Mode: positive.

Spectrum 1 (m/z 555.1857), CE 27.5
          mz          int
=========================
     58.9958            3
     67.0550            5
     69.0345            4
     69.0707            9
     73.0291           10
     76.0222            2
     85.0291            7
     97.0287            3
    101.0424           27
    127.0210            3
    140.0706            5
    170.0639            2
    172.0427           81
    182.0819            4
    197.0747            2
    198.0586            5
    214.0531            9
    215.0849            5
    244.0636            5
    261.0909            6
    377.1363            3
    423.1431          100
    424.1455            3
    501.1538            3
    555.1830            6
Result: Candidate ion formulas, none certain: C21H35N2O13S+ (score 0.09, explains 77%). Precursor loses C5H8O4 to 423.1431.

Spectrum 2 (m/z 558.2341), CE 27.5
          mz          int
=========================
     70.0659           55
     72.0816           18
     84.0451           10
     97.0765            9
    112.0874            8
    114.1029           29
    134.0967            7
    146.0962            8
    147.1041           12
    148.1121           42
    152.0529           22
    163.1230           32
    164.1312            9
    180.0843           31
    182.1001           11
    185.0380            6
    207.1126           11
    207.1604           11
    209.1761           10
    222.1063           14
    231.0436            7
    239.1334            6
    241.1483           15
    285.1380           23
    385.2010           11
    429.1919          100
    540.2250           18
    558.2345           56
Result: Precursor loses H2O to 540.2250, C5H7NO3 to 429.1919. Low-mass fragments fit 163.1230 C10H15N2+, 148.1121 C10H14N+, 146.0962 C10H12N+, 134.0967 C9H12N+, 114.1029 C5H12N3+, 112.0874 C5H10N3+, 97.0765 C5H9N2+.

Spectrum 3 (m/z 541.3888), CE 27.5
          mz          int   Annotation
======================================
     55.0551           27      C4H7+
     67.0550           73      C5H7+
     69.0707           19      C5H9+
     79.0549          100      C6H7+
     81.0706           71      C6H9+
     83.0498           11     C5H7O+
     91.0548           71      C7H7+
     93.0704           87      C7H9+
     95.0497           18     C6H7O+
     95.0861           44     C7H11+
    105.0703           44      C8H9+
    107.0860           31     C8H11+
    109.1015           14     C8H13+
    117.0702           15      C9H9+
    119.0858           34     C9H11+
    121.1014           22     C9H13+
    129.0701           19     C10H9+
    131.0856           12    C10H11+
    133.1013           16    C10H13+
    135.1168           10    C10H15+
    143.0856           11    C11H11+
    145.1011           13    C11H13+
    147.1169           34    C11H15+
    161.1326           13    C12H17+
    171.1169           25    C13H15+
    189.1274           11   C13H17O+
    207.1379           26  C13H19O2+
    541.3892           92  precursor
Result: Tentative composition C34H53O5+.

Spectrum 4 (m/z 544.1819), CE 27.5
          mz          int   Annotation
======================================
     70.0659          100     C4H8N+
     86.0971            8    C5H12N+
    137.0234            6    C7H5O3+
    145.0286           12    C9H5O2+
    162.0551            5   C9H8NO2+
    177.0547           22   C10H9O3+
    178.0499           17   C9H8NO3+
    203.0340           12   C11H7O4+
    206.0449           22  C10H8NO4+
    325.0704           22  C18H13O6+
    337.0704           40  C19H13O6+
    338.0792            6
    355.0809           10 C19H15O7+ loss of C8H15NO4
    367.0811           18 C20H15O7+ loss of C7H15NO4
    377.1014            5
    379.0814            6 C21H15O7+ loss of C6H15NO4
    391.0808            9
    421.0916            7
    424.1403            6 C23H22NO7+ loss of C4H8O4
    433.0918            6 C24H17O8+ loss of C3H13NO3
    439.1032            8 C23H19O9+ loss of C4H11NO2
    451.1036            8 C24H19O9+ loss of C3H11NO2
    457.1133           27 C23H21O10+ loss of C4H9NO
    469.1136           14 C24H21O10+ loss of C3H9NO
    475.1236           18 C23H23O11+ loss of C4H7N
    487.1235            8 C24H23O11+ loss of C3H7N
    526.1716           14 C27H28NO10+ loss of H2O
    544.1838           48  precursor
Result: Tentative composition C27H30NO11+. Confidence 0.63.

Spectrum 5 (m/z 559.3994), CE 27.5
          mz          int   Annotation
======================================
     55.0551           34      C4H7+
     57.0344           16     C3H5O+
     67.0551          100      C5H7+
     69.0707           20      C5H9+
     79.0549           98      C6H7+
     81.0706           88      C6H9+
     91.0548           76      C7H7+
     93.0704           95      C7H9+
     95.0497           18     C6H7O+
     95.0861           61     C7H11+
    105.0703           52      C8H9+
    107.0859           36     C8H11+
    109.1017           17     C8H13+
    119.0859           31     C9H11+
    121.1017           21     C9H13+
    129.0699           18     C10H9+
    131.0855           20    C10H11+
    133.1013           17    C10H13+
    135.1171           21    C10H15+
    145.1010           17    C11H13+
    147.1169           34    C11H15+
    171.1169           33    C13H15+
    207.1380           29  C13H19O2+
    261.2208           17   C18H29O+
    281.1751           65  C16H25O4+
    335.2579           43  C21H35O3+
    541.3901           64 C34H53O5+ loss of H2O
    559.3989           19  precursor
Result: Tentative composition C34H55O6+. Confidence 0.81.

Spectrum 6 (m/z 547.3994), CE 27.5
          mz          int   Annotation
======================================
     55.0551           21      C4H7+
     67.0550          100      C5H7+
     69.0707           20      C5H9+
     71.0499           56     C4H7O+
     79.0549           56      C6H7+
     81.0342           10     C5H5O+
     81.0705           54      C6H9+
     83.0499            9     C5H7O+
     83.0861           11     C6H11+
     91.0548           50      C7H7+
     93.0704           62      C7H9+
     95.0497            9     C6H7O+
     95.0861           41     C7H11+
    105.0704           18      C8H9+
    107.0859           24     C8H11+
    109.1015           58     C8H13+
    117.0702           11      C9H9+
    119.0858           26     C9H11+
    121.1015           24     C9H13+
    131.0856           13    C10H11+
    133.1015           12    C10H13+
    135.1169           26    C10H15+
    137.0960           22    C9H13O+
    145.1012           16    C11H13+
    503.3728           22 C31H51O5+ loss of C2H4O
    515.3733           12 C32H51O5+ loss of CH4O
    529.3866           11
    547.4009           73  precursor
Result: Tentative composition C33H55O6+. Confidence 0.85.

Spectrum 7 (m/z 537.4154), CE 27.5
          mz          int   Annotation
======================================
     55.0551           27      C4H7+
     57.0344           14     C3H5O+
     57.0708           56      C4H9+
     67.0551           63      C5H7+
     69.0707           20      C5H9+
     71.0864           32     C5H11+
     79.0550           78      C6H7+
     81.0706           60      C6H9+
     83.0498           17     C5H7O+
     83.0861           19     C6H11+
     85.1019           22     C6H13+
     91.0548           60      C7H7+
     93.0705           73      C7H9+
     95.0497           19     C6H7O+
     95.0861           42     C7H11+
    105.0703           40      C8H9+
    107.0860           21     C8H11+
    109.1017           16     C8H13+
    119.0859           24     C9H11+
    129.0703           17     C10H9+
    147.1169           43    C11H15+
    161.1326           16    C12H17+
    171.1169           28    C13H15+
    189.1271           12   C13H17O+
    207.1380           36  C13H19O2+
    281.1748           62  C16H25O4+
    313.2737           73  C19H37O3+
    519.4046          100 C32H55O5+ loss of H2O
Result: Tentative composition C32H57O6+.

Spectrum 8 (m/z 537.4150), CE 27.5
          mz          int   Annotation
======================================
     55.0551           26      C4H7+
     57.0343           15     C3H5O+
     57.0708           48      C4H9+
     67.0551           66      C5H7+
     69.0707           21      C5H9+
     71.0863           28     C5H11+
     79.0549           79      C6H7+
     81.0706           70      C6H9+
     83.0497           18     C5H7O+
     83.0861           14     C6H11+
     85.1018           15     C6H13+
     91.0547           52      C7H7+
     93.0704           54      C7H9+
     95.0499           18     C6H7O+
     95.0861           53     C7H11+
    105.0704           37      C8H9+
    107.0857           13     C8H11+
    109.1015           14     C8H13+
    119.0855           19     C9H11+
    129.0700           17     C10H9+
    145.1012           13    C11H13+
    147.1170           32    C11H15+
    171.1170           33    C13H15+
    189.1272           15   C13H17O+
    207.1380           32  C13H19O2+
    281.1747          100  C16H25O4+
    313.2740           55  C19H37O3+
    519.4050           88 C32H55O5+ loss of H2O
Result: Tentative composition C32H57O6+.

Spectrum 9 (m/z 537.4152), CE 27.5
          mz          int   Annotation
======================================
     55.0551           20      C4H7+
     57.0344           16     C3H5O+
     57.0708           39      C4H9+
     67.0551           59      C5H7+
     69.0707           17      C5H9+
     71.0864           26     C5H11+
     79.0549           64      C6H7+
     81.0705           50      C6H9+
     83.0498           14     C5H7O+
     83.0862           16     C6H11+
     85.1018           16     C6H13+
     91.0548           49      C7H7+
     93.0704           53      C7H9+
     95.0496           16     C6H7O+
     95.0860           43     C7H11+
    105.0703           40      C8H9+
    107.0860           15     C8H11+
    109.1014           12     C8H13+
    119.0858           23     C9H11+
    129.0701           16     C10H9+
    133.1015           14    C10H13+
    147.1169           31    C11H15+
    171.1169           25    C13H15+
    189.1273           14   C13H17O+
    207.1380           30  C13H19O2+
    281.1745          100  C16H25O4+
    313.2737           51  C19H37O3+
    519.4044           93 C32H55O5+ loss of H2O
Result: Tentative composition C32H57O6+.

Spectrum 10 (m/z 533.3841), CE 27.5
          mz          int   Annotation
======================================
     55.0552           41      C4H7+
     67.0551          100      C5H7+
     69.0708           29      C5H9+
     79.0549           62      C6H7+
     81.0706           94      C6H9+
     83.0862           24     C6H11+
     91.0548           47      C7H7+
     93.0705           74      C7H9+
     95.0861           71     C7H11+
     97.1017           20     C7H13+
    105.0704           44      C8H9+
    107.0860           51     C8H11+
    109.1016           37     C8H13+
    117.0702           18      C9H9+
    119.0859           42     C9H11+
    121.1015           30     C9H13+
    131.0856           29    C10H11+
    133.1013           31    C10H13+
    135.1170           39    C10H15+
    145.1013           26    C11H13+
    147.1170           22    C11H15+
    159.1171           18    C12H15+
    227.1277           20  C12H19O4+
    261.2220           16   C18H29O+
    441.3371           23 C29H45O3+ loss of C3H8O3
    459.3461           18
    515.3733           91 C32H51O5+ loss of H2O
    533.3830           56  precursor
Result: Ion C32H53O6+, likely [M+H]+ of C32H52O6; structure open. Confidence 0.76.

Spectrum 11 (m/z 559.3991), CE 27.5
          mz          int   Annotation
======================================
     55.0551           31      C4H7+
     57.0345           16     C3H5O+
     67.0550          100      C5H7+
     69.0707           20      C5H9+
     79.0549           97      C6H7+
     81.0705           76      C6H9+
     91.0548           84      C7H7+
     93.0704           87      C7H9+
     95.0497           21     C6H7O+
     95.0860           53     C7H11+
    105.0703           52      C8H9+
    107.0858           30     C8H11+
    117.0701           18      C9H9+
    119.0858           28     C9H11+
    121.1014           20     C9H13+
    129.0699           17     C10H9+
    131.0857           17    C10H11+
    133.1013           30    C10H13+
    135.1169           16    C10H15+
    145.1014           18    C11H13+
    147.1168           34    C11H15+
    161.1326           16    C12H17+
    171.1166           31    C13H15+
    207.1382           24  C13H19O2+
    281.1747           61  C16H25O4+
    335.2574           40
    541.3901           61 C34H53O5+ loss of H2O
    559.4050           21  precursor
Result: Tentative composition C34H55O6+. Confidence 0.81.

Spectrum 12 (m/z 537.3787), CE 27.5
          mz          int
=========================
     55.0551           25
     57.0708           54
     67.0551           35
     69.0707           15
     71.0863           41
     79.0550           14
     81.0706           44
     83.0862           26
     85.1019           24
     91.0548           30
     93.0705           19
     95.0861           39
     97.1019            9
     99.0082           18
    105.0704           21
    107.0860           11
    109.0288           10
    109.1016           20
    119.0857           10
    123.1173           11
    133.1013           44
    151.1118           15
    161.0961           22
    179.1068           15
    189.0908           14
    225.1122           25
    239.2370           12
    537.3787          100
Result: Low-mass fragments fit 151.1118 C10H15O+, 133.1013 C10H13+, 123.1173 C9H15+, 119.0857 C9H11+, 109.1016 C8H13+, 109.0288 C6H5O2+, 107.0860 C8H11+, 105.0704 C8H9+, 99.0082 C4H3O3+, 95.0861 C7H11+, 91.0548 C7H7+. Commonly read as 91.0548 (benzyl or tropylium), though other structures fit.

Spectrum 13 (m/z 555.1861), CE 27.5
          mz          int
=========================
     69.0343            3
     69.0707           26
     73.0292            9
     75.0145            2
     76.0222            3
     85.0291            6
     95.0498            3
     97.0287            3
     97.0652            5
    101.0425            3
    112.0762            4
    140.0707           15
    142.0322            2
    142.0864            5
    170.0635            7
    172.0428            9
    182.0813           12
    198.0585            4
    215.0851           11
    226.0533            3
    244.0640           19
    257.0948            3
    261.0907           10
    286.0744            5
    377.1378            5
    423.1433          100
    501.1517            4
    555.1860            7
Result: Precursor loses C5H8O4 to 423.1433. Low-mass fragments fit 140.0707 C7H10NO2+.

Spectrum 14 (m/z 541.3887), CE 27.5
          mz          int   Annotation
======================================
     53.0394           10      C4H5+
     55.0551           25      C4H7+
     67.0550           86      C5H7+
     69.0707           20      C5H9+
     79.0549          100      C6H7+
     81.0705           71      C6H9+
     83.0498           11     C5H7O+
     83.0861           10     C6H11+
     91.0548           69      C7H7+
     93.0704           91      C7H9+
     95.0497           18     C6H7O+
     95.0861           46     C7H11+
    105.0703           50      C8H9+
    107.0860           31     C8H11+
    109.1015           13     C8H13+
    117.0701           15      C9H9+
    119.0857           28     C9H11+
    121.1014           21     C9H13+
    129.0701           14     C10H9+
    131.0857           13    C10H11+
    133.1012           15    C10H13+
    135.1169           11    C10H15+
    145.1012           14    C11H13+
    147.1169           34    C11H15+
    161.1326           12    C12H17+
    171.1169           25    C13H15+
    207.1380           31  C13H19O2+
    541.3892           88  precursor
Result: Tentative composition C34H53O5+.

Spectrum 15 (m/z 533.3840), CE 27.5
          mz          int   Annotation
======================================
     55.0551           40      C4H7+
     67.0551          100      C5H7+
     69.0707           30      C5H9+
     79.0550           70      C6H7+
     81.0706           92      C6H9+
     83.0863           18     C6H11+
     91.0548           43      C7H7+
     93.0704           73      C7H9+
     95.0861           59     C7H11+
     97.1019           18     C7H13+
    105.0703           35      C8H9+
    107.0860           56     C8H11+
    109.1015           30     C8H13+
    117.0701           16      C9H9+
    119.0858           35     C9H11+
    121.1015           30     C9H13+
    131.0855           26    C10H11+
    133.1013           26    C10H13+
    135.1169           48    C10H15+
    145.1013           33    C11H13+
    147.1166           20    C11H15+
    159.1170           22    C12H15+
    255.1591           22  C14H23O4+
    261.2209           22   C18H29O+
    423.3258           17 C29H43O2+ loss of C3H10O4
    441.3356           16
    515.3733          100 C32H51O5+ loss of H2O
    533.3829           55  precursor
Result: Ion C32H53O6+, likely [M+H]+ of C32H52O6; structure open. Confidence 0.76.

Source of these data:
Source given for the study: Tamarindus indica
Instrument: Q Exactive
Study: Reference metabolome of Tamarindus indica, several tissues, redundant spectra removed
